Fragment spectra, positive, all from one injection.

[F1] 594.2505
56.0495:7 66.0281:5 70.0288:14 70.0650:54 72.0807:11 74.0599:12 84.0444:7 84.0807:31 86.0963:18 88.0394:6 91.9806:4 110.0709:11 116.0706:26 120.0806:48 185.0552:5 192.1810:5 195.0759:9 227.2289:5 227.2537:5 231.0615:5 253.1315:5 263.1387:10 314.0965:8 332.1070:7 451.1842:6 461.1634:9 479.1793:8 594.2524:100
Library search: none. Candidate ion formulas, none certain: C24H40N3O14+, score 0.72. Top candidate: [M+H]+ of C24H39N3O14. Assuming C24H40N3O14+: fragments: 120.0806 C8H10N+, 116.0706 C5H10NO2+, 86.0963 C5H12N+, 84.0807 C5H10N+, 70.0650 C4H8N+, 70.0288 C3H4NO+. Observed at 228 s.

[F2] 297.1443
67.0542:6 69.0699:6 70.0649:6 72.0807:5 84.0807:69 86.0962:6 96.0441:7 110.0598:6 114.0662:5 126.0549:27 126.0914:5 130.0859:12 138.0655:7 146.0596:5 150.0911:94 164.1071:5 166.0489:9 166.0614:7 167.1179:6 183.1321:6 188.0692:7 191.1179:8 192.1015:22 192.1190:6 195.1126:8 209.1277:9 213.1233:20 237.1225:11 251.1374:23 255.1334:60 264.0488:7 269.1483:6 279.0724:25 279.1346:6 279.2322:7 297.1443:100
C14H21N2O5+; most likely C14H20N2O5 as [M+H]+. No structure assigned. Estimated probability 0.77. Observed at 230 s.

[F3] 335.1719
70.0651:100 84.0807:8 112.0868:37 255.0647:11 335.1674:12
Tentative composition C16H23N4O4+. Estimated probability 0.66. Observed at 228 s.

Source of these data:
Organism or sample type: Mus musculus
Mass spectrometer: Q Exactive
Material: feces
Strain: C57BL/6J
Method: Q Exactive
Study: Hyperglycemic Gut Antibiotic Resilience
Tags: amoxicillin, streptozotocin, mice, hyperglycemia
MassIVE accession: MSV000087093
